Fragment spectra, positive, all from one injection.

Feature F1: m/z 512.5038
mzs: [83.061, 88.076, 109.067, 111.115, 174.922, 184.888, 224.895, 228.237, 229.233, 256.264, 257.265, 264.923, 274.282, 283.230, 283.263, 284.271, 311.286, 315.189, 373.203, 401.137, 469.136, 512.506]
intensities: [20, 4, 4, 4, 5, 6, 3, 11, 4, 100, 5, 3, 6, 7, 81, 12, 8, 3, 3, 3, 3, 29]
ion: [null, "C4H10NO+", null, null, null, null, null, null, null, "C16H34NO+", null, null, null, null, "C18H35O2+", null, null, null, null, null, null, "precursor"]
Best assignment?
Ion formula C32H66NO3+; adduct and structure open. This scan alone may not settle the call. RT 404 s.

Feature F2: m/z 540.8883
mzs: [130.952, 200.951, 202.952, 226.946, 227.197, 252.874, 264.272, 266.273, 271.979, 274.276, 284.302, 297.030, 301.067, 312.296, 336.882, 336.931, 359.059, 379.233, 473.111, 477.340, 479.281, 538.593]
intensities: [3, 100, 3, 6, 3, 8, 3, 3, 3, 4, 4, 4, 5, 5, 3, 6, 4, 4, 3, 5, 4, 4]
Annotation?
Reads as inorganic or metal-containing ion. This scan alone may not settle the call. RT 407 s.

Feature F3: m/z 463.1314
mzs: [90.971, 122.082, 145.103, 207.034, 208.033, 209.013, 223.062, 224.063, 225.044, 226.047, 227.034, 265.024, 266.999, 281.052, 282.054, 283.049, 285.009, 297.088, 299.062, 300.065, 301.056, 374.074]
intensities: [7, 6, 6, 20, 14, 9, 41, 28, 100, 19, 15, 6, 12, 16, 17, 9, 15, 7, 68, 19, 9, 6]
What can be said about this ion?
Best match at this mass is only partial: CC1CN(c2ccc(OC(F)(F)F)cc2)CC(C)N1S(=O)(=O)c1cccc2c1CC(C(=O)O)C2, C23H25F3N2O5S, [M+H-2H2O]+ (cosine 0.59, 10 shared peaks). Formula: undetermined. RT 409 s.

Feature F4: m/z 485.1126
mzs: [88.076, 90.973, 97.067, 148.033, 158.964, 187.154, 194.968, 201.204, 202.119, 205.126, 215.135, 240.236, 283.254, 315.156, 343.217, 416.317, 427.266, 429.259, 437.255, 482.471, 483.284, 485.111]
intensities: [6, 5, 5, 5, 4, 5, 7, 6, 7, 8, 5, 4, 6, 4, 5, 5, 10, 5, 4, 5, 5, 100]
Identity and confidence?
Ion formula probably C23H21F3N2NaO3S+. This ion alone may not settle the call. RT 409 s.

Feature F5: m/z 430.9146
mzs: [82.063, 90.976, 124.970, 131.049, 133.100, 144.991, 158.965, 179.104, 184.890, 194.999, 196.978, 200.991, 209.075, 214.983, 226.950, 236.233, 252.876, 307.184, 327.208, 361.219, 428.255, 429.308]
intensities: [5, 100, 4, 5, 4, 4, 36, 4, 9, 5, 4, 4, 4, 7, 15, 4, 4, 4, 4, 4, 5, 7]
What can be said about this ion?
Reads as inorganic or metal-containing ion. RT 410 s.

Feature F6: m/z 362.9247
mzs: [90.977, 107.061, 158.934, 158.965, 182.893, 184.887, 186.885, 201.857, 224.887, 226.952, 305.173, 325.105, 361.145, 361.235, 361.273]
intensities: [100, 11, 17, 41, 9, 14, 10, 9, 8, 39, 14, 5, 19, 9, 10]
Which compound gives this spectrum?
Reads as inorganic or metal-containing ion. RT 410 s.

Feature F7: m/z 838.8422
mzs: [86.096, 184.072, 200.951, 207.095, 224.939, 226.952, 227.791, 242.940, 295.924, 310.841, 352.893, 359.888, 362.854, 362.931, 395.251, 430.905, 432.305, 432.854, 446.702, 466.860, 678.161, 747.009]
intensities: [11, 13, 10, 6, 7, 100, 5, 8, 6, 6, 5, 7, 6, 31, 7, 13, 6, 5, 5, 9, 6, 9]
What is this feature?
Reads as salt cluster ion (C12H8O20F6Na11+). This scan alone may not settle the call. RT 410 s.

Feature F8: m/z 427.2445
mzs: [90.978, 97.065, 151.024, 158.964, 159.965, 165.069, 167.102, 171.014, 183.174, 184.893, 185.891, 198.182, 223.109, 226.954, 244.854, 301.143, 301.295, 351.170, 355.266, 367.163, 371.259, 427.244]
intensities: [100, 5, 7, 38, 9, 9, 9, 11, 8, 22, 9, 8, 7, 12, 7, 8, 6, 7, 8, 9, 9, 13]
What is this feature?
Ion formula probably C24H36NaO5+. This scan alone may not settle the call. RT 412 s.

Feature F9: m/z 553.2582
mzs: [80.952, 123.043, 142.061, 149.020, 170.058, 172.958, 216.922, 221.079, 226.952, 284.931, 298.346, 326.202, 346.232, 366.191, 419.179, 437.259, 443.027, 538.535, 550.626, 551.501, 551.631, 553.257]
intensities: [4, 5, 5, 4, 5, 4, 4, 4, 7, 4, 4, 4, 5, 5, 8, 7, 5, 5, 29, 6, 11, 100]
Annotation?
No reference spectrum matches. Formula: undetermined. Small ions: 142.061 C5H8N3O2+. RT 414 s.

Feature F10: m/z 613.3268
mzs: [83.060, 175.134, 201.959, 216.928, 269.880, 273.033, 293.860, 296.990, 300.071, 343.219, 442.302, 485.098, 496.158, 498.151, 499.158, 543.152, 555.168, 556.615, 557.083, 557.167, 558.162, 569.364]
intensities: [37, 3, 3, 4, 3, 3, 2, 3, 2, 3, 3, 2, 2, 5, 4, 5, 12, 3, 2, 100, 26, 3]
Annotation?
Ion formula probably C34H37N12+. This scan alone may not settle the call. Some main peaks are unassigned, so the spectrum may be mixed. RT 415 s.

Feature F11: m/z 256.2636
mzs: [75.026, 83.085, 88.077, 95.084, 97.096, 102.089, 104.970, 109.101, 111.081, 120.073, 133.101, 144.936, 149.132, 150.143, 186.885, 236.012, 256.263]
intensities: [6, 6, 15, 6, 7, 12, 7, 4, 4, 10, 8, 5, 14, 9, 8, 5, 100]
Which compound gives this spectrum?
Ion formula C16H34NO+; adduct and structure open. This scan alone may not settle the call. RT 415 s.

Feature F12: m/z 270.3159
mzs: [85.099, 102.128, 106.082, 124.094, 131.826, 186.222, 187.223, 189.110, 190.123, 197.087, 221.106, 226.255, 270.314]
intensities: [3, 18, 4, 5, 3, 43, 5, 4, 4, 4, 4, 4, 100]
ion: [null, "C6H16N+", null, null, null, "C12H28N+", null, null, null, null, null, null, "precursor"]
Annotation?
Ion formula C18H40N+; adduct and structure open. Likely class: Organonitrogen compounds. This scan alone may not settle the call. RT 417 s.

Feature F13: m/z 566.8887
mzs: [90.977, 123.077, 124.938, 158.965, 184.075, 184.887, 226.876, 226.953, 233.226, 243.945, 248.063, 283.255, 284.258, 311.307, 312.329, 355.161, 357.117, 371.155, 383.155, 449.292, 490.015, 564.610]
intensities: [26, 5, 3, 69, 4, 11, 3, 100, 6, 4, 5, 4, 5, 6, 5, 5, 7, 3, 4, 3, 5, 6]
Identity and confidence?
Reads as inorganic or metal-containing ion. RT 420 s.

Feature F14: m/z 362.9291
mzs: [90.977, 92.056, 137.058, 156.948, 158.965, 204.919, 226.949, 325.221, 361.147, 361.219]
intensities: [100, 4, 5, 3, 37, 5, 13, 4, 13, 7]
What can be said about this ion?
Reads as inorganic or metal-containing ion. RT 422 s.

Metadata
Source given for the study: multiple bacteria species
MS platform: maXis
Method: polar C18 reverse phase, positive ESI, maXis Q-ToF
Time: 72 h anaerobic incubation
Material: bacterial culture
Strain: Bacteroides sp. 4_1_36
Medium: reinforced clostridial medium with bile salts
Extract: methanol
Title: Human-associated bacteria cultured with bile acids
